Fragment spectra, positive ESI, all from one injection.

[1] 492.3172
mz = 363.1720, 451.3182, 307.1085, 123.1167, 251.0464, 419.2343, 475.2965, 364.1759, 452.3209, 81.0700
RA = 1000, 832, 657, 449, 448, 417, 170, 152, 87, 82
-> Fragments with one fitting formula: 123.1167 C9H15+, 81.0700 C6H9+. tR 7.7 min.

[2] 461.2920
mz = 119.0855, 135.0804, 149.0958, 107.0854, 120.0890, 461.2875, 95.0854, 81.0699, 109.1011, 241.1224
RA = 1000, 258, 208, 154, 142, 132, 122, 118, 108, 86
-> Fragments with one fitting formula: 149.0958 C10H13O+, 135.0804 C9H11O+, 119.0855 C9H11+, 109.1011 C8H13+, 107.0854 C8H11+, 95.0854 C7H11+, 81.0699 C6H9+. tR 5.5 min.

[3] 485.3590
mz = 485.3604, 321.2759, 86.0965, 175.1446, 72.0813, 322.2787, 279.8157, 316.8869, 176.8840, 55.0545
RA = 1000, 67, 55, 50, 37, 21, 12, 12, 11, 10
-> Tentative formulas, best first: C26H49N2O6+ 0.21. Fragments with one fitting formula: 86.0965 C5H12N+, 72.0813 C4H10N+, 55.0545 C4H7+. Possible markers: 86.0965 (leucine or isoleucine immonium). tR 7.0 min.

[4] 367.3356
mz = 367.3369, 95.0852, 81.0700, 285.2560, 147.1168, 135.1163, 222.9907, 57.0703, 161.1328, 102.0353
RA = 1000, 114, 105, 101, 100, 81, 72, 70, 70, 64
ann = C27H43+ (precursor), C7H11+, C6H9+, -, C11H15+, C10H15+, -, C4H9+, C12H17+, -
-> Tentatively cholest-5-ene-3beta,24-diol, CC(C)C(O)CCC(C)C1CCC2C3CC=C4CC(O)CCC4(C)C3CCC12C or a related isomer (C27H46O2, [M+H-2H2O]+). tR 8.2 min.
Possible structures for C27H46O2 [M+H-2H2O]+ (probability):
- 22R-hydroxycholesterol (LMST01010086), CC(C)CCC(O)C(C)C1CCC2C3CC=C4CC(O)CCC4(C)C3CCC12C (0.30)
- 25-Hydroxycholesterol, CC(CCCC(C)(C)O)C1CCC2C3CC=C4CC(O)CCC4(C)C3CCC12C (0.13)
- cholest-5-ene-3beta,24-diol, CC(C)C(O)CCC(C)C1CCC2C3CC=C4CC(O)CCC4(C)C3CCC12C (0.13)
- other (0.44)

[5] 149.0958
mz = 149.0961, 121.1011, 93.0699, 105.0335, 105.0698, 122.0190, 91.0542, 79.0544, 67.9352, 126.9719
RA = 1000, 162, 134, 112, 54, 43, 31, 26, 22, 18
ann = C10H13O+ (precursor), C9H13+ loss of CO, C7H9+ loss of C3H4O, C7H5O+ loss of C3H8, C8H9+ loss of C2H4O, -, C7H7+ loss of C3H6O, C6H7+ loss of C4H6O, -, -
-> Ion C10H13O+, likely [M+H]+ of C10H12O; structure open. tR 5.7 min.
Possible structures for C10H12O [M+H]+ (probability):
- Mesitaldehyde, Cc1cc(C)c(C=O)c(C)c1 (0.08)
- Cuminaldehyde, CC(C)c1ccc(C=O)cc1 (0.03)
- 2,4,5-trimethylbenzaldehyde, Cc1cc(C)c(C=O)cc1C (0.03)
- other (0.86)

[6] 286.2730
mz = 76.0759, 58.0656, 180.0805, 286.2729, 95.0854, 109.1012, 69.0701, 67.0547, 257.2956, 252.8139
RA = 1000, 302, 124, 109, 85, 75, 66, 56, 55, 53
ann = C3H10NO+, C3H8N+, -, C17H36NO2+ (precursor), C7H11+, C8H13+, C5H9+, C5H7+, -, -
-> Tentatively N-(2-hydroxypropyl)tetradecanamide, CCCCCCCCCCCCCC(=O)NCC(C)O or a related isomer (C17H35NO2, [M+H]+). tR 6.7 min.
Possible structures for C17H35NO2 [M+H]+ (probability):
- N-(2-hydroxypropyl)tetradecanamide, CCCCCCCCCCCCCC(=O)NCC(C)O (0.54)
- other (0.46)

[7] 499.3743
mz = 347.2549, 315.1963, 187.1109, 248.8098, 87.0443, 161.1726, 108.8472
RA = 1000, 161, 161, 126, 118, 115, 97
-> Tentative formulas, best first: C27H51N2O6+ 0.09. Fragments with one fitting formula: 87.0443 C4H7O2+. tR 6.8 min.

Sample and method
Sample origin: Rattus norvegicus
Mass spectrometer: maXis
Sample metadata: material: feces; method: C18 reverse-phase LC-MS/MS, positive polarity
Data set: MJ2.1 Metaboloties - C18-LC-MS/MS - Positive polarity
Tags: MJ2.1 metabolites
